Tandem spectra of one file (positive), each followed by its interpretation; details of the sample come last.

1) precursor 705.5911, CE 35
> 86.097 8.3 [C5H12N+]
> 89.060 3.8
> 125.001 5.4 [C2H6O4P+]
> 184.074 100.0 [C12H10NO+]
Result: [M+H]+ of SM 34:0;O2, C39H81N2O6P. A better scan would help confirm this. Estimated probability 0.91. The spectrum may be mixed. It comes off at 416 s.

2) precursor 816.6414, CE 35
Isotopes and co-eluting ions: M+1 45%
> 89.059 100.0 [C4H9O2+]
> 89.062 17.3
> 133.086 67.4
> 177.112 33.6 [C8H17O4+]
> 184.073 22.3 [C9H12O4+•]
> 259.083 21.0
> 259.308 23.1
> 478.257 25.7
> 674.776 24.7
> 800.615 69.5
Result: Best ion formula, uncertain: C42H90NO13+. Estimated probability 0.51. It comes off at 416 s.
Ranked candidates for C42H86O13 [M+NH4]+: CCCCCCCCCCCCCCCCCCOCCOCCOCCOCCOCCOCCOCCOCCOCCOCCOCCOCCO (13%) | other (87%)

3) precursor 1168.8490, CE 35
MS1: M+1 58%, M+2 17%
> 108.988 23.2
> 112.058 21.2
> 120.924 24.0
> 133.086 100.0
> 136.983 27.7
> 146.971 31.5
> 173.053 31.1
> 177.112 37.5 [C8H17O4+]
> 389.836 37.1
> 1152.813 61.0 [C57H118NO21+ (loss of CH4)]
Result: Best ion formula, uncertain: C58H122NO21+. Estimated probability 0.55. It comes off at 418 s.

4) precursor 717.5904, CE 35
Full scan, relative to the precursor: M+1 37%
> 86.097 9.0 [C5H12N+]
> 125.001 6.2 [C2H6O4P+]
> 184.074 100.0 [C12H10NO+]
> 717.596 3.2 [precursor]
Result: Likely formula C40H81N2O6P ([M+H]+, ion C40H82N2O6P+). Class: Sphingolipids. A better scan would help confirm this. Estimated probability 0.93. It comes off at 418 s.

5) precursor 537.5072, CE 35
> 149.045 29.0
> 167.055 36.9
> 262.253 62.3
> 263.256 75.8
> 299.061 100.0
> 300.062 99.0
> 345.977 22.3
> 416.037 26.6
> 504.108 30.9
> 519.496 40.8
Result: Mass differences fit H2O to 519.496. The spectrum may be mixed. It comes off at 419 s.

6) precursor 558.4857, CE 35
> 87.044 5.4 [C4H7O2+]
> 89.059 35.4
> 90.063 4.1
> 117.091 4.0 [C6H13O2+]
> 133.086 17.7
> 134.089 3.7
> 177.112 11.2
> 372.231 3.8
> 373.233 3.6
> 558.485 100.0 [precursor]
Result: Probably Cer 34:2;O2, C34H65NO3, as [M+Na]+. Another ion of the same compound would help confirm this. Estimated probability 0.71. The spectrum may be mixed. It comes off at 419 s.

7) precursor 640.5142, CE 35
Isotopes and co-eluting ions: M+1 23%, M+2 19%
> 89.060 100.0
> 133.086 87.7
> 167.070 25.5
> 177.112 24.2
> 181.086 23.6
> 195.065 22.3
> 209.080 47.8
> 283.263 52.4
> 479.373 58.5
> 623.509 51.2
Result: Fragments with one fitting formula: 89.060 C4H9O2+. Commonly read as 89.060 (polyethylene glycol unit), though other structures fit. It comes off at 419 s.

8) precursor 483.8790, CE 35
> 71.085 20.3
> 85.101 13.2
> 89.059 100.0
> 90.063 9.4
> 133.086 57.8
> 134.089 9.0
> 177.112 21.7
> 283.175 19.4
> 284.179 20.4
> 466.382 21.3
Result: Fragments with one fitting formula: 89.059 C4H9O2+, 85.101 C6H13+, 71.085 C5H11+. Commonly read as 89.059 (polyethylene glycol unit), though other structures fit. The spectrum may be mixed. It comes off at 419 s.

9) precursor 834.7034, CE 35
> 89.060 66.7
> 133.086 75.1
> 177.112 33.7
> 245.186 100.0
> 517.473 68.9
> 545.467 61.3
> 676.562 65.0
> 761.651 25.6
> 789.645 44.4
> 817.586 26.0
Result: Mass differences fit C2H7N to 789.645. Fragments with one fitting formula: 89.060 C4H9O2+. Commonly read as 89.060 (polyethylene glycol unit), though other structures fit. The spectrum may be mixed. It comes off at 420 s.

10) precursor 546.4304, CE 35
> 127.110 6.8
> 137.132 7.6 [C10H17+]
> 163.112 19.0 [C11H15O+]
> 165.091 51.5 [C10H13O2+]
> 205.122 10.7 [C13H17O2+]
> 254.210 7.2 [C15H28NO2+]
> 429.373 100.0 [C29H49O2+]
> 528.476 27.4
> 528.855 7.2
> 543.638 6.7
Result: Best ion formula, uncertain: C37H56NO2+. Estimated probability 0.66. The spectrum may be mixed. It comes off at 420 s.

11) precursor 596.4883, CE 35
> 89.059 31.2
> 99.044 46.2 [C5H7O2+]
> 133.085 16.1
> 155.107 5.6 [C9H15O2+]
> 165.091 6.2 [C10H13O2+]
> 177.112 9.1
> 183.101 49.7 [C10H15O3+]
> 297.242 11.6 [C18H33O3+]
> 453.394 100.0 [C28H53O4+]
> 579.484 12.2 [C35H65NO5+•]
Result: Best ion formula, uncertain: C35H66NO6+. This spectrum alone may not be enough to confirm it. Estimated probability 0.79. It comes off at 421 s.

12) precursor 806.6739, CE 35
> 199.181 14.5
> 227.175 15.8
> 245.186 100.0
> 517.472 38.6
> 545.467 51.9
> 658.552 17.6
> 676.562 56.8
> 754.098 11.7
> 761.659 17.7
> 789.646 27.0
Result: Mass differences fit NH3 to 789.646. It comes off at 421 s.

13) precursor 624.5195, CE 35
> 85.101 12.9 [C6H13+]
> 87.044 12.8 [C4H7O2+]
> 89.060 100.0
> 117.091 12.5 [C6H13O2+]
> 133.086 66.7
> 177.112 26.0
> 195.101 10.8 [C11H15O3+]
> 498.453 33.4 [C30H60NO4+]
> 579.573 16.3
> 624.516 18.4 [precursor]
Result: Best ion formula, uncertain: C37H70NO6+. Estimated probability 0.76. The spectrum may be mixed. It comes off at 422 s.

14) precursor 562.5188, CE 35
> 81.070 5.0 [C6H9+]
> 87.044 5.1 [C4H7O2+]
> 89.060 20.9
> 133.086 16.5
> 177.112 8.5
> 250.252 9.6 [C17H32N+]
> 262.253 100.0 [C18H32N+]
> 280.263 9.9 [C18H34NO+]
> 526.497 7.7 [C36H64NO+ (loss of 2 H2O)]
> 544.509 22.4 [C36H66NO2+ (loss of H2O)]
Result: Tentatively the lipid Cer 36:3;O2 (C36H67NO3, [M+H]+). Estimated probability 0.62. The spectrum may be mixed. It comes off at 422 s.

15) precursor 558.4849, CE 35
> 73.028 5.6 [C3H5O2+]
> 89.060 40.4
> 89.921 5.0
> 133.086 22.7
> 145.189 5.5
> 148.967 5.1
> 177.112 13.2
> 373.234 5.3
> 548.217 5.1
> 558.485 100.0 [precursor]
Result: Probably Cer 34:2;O2, C34H65NO3, as [M+Na]+. Another ion of the same compound would help confirm this. Estimated probability 0.78. The spectrum may be mixed. It comes off at 422 s.

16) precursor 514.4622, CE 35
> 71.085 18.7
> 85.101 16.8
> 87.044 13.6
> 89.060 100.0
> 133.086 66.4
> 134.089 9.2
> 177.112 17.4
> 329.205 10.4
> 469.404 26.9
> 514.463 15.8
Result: Fragments with one fitting formula: 89.060 C4H9O2+, 87.044 C4H7O2+, 85.101 C6H13+, 71.085 C5H11+. Commonly read as 89.060 (polyethylene glycol unit), though other structures fit. The spectrum may be mixed. It comes off at 423 s.

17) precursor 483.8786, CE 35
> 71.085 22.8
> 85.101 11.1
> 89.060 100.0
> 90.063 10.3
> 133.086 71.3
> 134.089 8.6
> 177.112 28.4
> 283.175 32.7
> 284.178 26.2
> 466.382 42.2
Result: Fragments with one fitting formula: 89.060 C4H9O2+, 85.101 C6H13+, 71.085 C5H11+. Commonly read as 89.060 (polyethylene glycol unit), though other structures fit. The spectrum may be mixed. It comes off at 423 s.

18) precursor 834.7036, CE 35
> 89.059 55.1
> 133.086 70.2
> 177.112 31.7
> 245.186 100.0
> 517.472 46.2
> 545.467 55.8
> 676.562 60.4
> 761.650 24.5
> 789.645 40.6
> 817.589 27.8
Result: Mass differences fit C2H7N to 789.645. Fragments with one fitting formula: 89.059 C4H9O2+. Commonly read as 89.059 (polyethylene glycol unit), though other structures fit. The spectrum may be mixed. It comes off at 423 s.

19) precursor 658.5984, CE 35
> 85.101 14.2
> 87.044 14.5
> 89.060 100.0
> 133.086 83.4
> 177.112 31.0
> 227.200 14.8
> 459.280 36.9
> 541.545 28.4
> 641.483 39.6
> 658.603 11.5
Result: Fragments with one fitting formula: 89.060 C4H9O2+, 87.044 C4H7O2+, 85.101 C6H13+. Commonly read as 89.060 (polyethylene glycol unit), though other structures fit. The spectrum may be mixed. It comes off at 423 s.

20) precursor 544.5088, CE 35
> 89.060 32.8
> 117.062 24.4
> 165.115 25.8 [C10H15NO+•]
> 262.253 100.0 [C18H32N+]
> 264.269 66.4 [C18H34N+]
> 405.801 26.5
> 417.149 31.4
> 475.227 23.6
> 542.740 25.4
> 544.508 42.1 [precursor]
Result: Best ion formula, uncertain: C36H66NO2+. A better scan would help confirm this. Estimated probability 0.84. It comes off at 424 s.

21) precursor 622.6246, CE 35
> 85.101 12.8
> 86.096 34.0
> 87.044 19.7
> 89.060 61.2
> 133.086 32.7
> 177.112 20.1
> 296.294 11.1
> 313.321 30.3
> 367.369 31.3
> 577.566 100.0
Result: Mass differences fit C2H7N to 577.566. Fragments with one fitting formula: 89.060 C4H9O2+, 87.044 C4H7O2+, 86.096 C5H12N+, 85.101 C6H13+. Commonly read as 89.060 (polyethylene glycol unit), 86.096 (leucine or isoleucine immonium), though other structures fit. The spectrum may be mixed. It comes off at 424 s.

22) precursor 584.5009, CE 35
> 87.044 17.0 [C4H7O2+]
> 89.060 100.0
> 103.039 31.7 [C4H7O3+]
> 133.086 68.5
> 177.112 29.3
> 241.216 36.8 [C15H29O2+]
> 371.228 63.1
> 385.208 11.5
> 567.408 10.8
> 584.500 28.0 [precursor]
Result: Probably Cer 36:3;O2, C36H67NO3, as [M+Na]+. Another ion of the same compound would help confirm this. Estimated probability 0.72. It comes off at 424 s.

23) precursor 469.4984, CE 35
> 71.085 31.9 [C5H11+]
> 85.101 25.4 [C6H13+]
> 89.059 100.0
> 97.101 31.6 [C7H13+]
> 111.117 18.2 [C8H15+]
> 133.086 51.5
> 177.112 23.7
> 283.175 46.4
> 284.178 44.2
> 452.367 18.6
Result: Likely formula C31H64O2 ([M+H]+, ion C31H65O2+). A better scan would help confirm this. Estimated probability 0.79. The spectrum may be mixed. It comes off at 425 s.
Ranked candidates for C31H64O2 [M+H]+: hentriacontane-1,16-diol, CCCCCCCCCCCCCCCC(O)CCCCCCCCCCCCCCCO (6%) | OCCCCCCCCCCCCCCCCCCCCCCCCCCCCCCCO (in silico) (5%) | other (89%)

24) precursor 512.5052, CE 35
> 71.085 9.4 [C5H11+]
> 85.101 9.6 [C6H13+]
> 89.059 91.0
> 133.086 78.3
> 177.112 24.2
> 256.263 7.0 [C16H34NO+]
> 283.175 7.9
> 327.201 100.0
> 494.493 27.7 [C32H64NO2+ (loss of H2O)]
> 495.389 26.5
Result: Composition C32H66NO3+; not identified further. Class: Sphingolipids. Estimated probability 0.95. The spectrum may be mixed. It comes off at 425 s.

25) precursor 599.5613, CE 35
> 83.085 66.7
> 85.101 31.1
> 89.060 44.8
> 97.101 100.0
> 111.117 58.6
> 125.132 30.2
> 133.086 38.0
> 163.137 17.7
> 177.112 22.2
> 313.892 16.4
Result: Fragments with one fitting formula: 125.132 C9H17+, 111.117 C8H15+, 97.101 C7H13+, 89.060 C4H9O2+, 85.101 C6H13+, 83.085 C6H11+. Commonly read as 89.060 (polyethylene glycol unit), though other structures fit. The spectrum may be mixed. It comes off at 425 s.

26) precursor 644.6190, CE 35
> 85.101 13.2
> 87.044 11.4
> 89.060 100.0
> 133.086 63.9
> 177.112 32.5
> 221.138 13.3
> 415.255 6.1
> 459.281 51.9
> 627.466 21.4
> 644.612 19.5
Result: Fragments with one fitting formula: 89.060 C4H9O2+, 87.044 C4H7O2+, 85.101 C6H13+. Commonly read as 89.060 (polyethylene glycol unit), though other structures fit. The spectrum may be mixed. It comes off at 426 s.

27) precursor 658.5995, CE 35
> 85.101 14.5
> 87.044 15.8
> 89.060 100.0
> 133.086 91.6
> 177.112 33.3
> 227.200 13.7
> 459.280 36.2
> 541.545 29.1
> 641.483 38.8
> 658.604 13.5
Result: Fragments with one fitting formula: 89.060 C4H9O2+, 87.044 C4H7O2+, 85.101 C6H13+. Commonly read as 89.060 (polyethylene glycol unit), though other structures fit. The spectrum may be mixed. It comes off at 426 s.

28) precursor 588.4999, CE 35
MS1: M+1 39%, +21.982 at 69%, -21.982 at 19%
> 95.085 28.8 [C7H11+]
> 107.085 18.8 [C8H11+]
> 109.101 16.6 [C8H13+]
> 163.148 19.6 [C12H19+]
> 191.179 25.7 [C14H23+]
> 310.311 20.9 [C20H40NO+]
> 334.311 20.7 [C22H40NO+]
> 553.482 39.1
> 571.493 100.0 [C37H65NO3+•]
> 572.469 59.6 [C36H62NO4+ (loss of CH4)]
Result: Best ion formula, uncertain: C37H66NO4+. Estimated probability 0.55. It comes off at 427 s.

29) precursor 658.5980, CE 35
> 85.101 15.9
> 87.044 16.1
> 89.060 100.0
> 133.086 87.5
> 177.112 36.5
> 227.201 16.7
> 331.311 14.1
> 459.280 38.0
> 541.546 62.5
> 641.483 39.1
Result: Fragments with one fitting formula: 89.060 C4H9O2+, 87.044 C4H7O2+, 85.101 C6H13+. Commonly read as 89.060 (polyethylene glycol unit), though other structures fit. The spectrum may be mixed. It comes off at 429 s.

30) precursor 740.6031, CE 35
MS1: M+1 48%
> 151.075 20.5 [C9H11O2+]
> 155.070 10.9 [C8H11O3+]
> 383.332 6.8
> 487.452 100.0 [C33H59O2+]
> 505.461 7.6 [C33H61O3+]
> 511.451 21.4
> 529.462 26.1
> 553.461 27.5
> 571.473 15.2
> 627.497 32.2 [C40H67O5+]
Result: Best ion formula, uncertain: C43H82NO8+. A better scan would help confirm this. Estimated probability 0.77. It comes off at 429 s.

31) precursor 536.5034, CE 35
> 89.060 31.2
> 133.086 22.2
> 167.055 15.2
> 236.237 20.5 [C16H30N+]
> 262.253 78.2 [C18H32N+]
> 264.268 100.0 [C18H34N+]
> 282.279 36.9 [C18H36NO+]
> 299.062 51.4
> 415.037 13.9
> 518.494 39.0 [C34H64NO2+ (loss of H2O)]
Result: Tentatively the lipid Cer 34:2;O2 (C34H65NO3, [M+H]+). Estimated probability 0.54. The spectrum may be mixed. It comes off at 430 s.

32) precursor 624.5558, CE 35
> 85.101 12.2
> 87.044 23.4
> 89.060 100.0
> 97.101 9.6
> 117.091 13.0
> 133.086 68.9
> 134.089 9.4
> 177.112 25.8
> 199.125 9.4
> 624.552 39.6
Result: Fragments with one fitting formula: 117.091 C6H13O2+, 97.101 C7H13+, 89.060 C4H9O2+, 87.044 C4H7O2+, 85.101 C6H13+. Commonly read as 89.060 (polyethylene glycol unit), though other structures fit. The spectrum may be mixed. It comes off at 430 s.

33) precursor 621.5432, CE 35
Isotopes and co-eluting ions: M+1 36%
> 79.055 0.8 [C6H7+]
> 81.950 0.8
> 87.044 1.2 [C4H7O2+]
> 89.059 3.6
> 133.086 2.5
> 160.851 0.8
> 177.112 1.2
> 263.896 0.7
> 621.543 100.0 [precursor]
Result: Best ion formula, uncertain: C37H74NaO5+. Estimated probability 0.60. It comes off at 430 s.

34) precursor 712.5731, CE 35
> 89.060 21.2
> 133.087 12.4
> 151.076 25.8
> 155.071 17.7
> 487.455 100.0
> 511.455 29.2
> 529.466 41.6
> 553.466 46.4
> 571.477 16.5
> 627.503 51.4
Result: Fragments with one fitting formula: 89.060 C4H9O2+. Commonly read as 89.060 (polyethylene glycol unit), though other structures fit. The spectrum may be mixed. It comes off at 430 s.

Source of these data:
Sample origin: Homo sapiens
Mass spectrometer: Obitrap ID-X Tribrid
Decomposition stage: Skeletonised
Material: tibial bone
Time: 834 days post-mortem
Method: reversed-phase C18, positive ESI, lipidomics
Clinical group: deceased body donor
Title: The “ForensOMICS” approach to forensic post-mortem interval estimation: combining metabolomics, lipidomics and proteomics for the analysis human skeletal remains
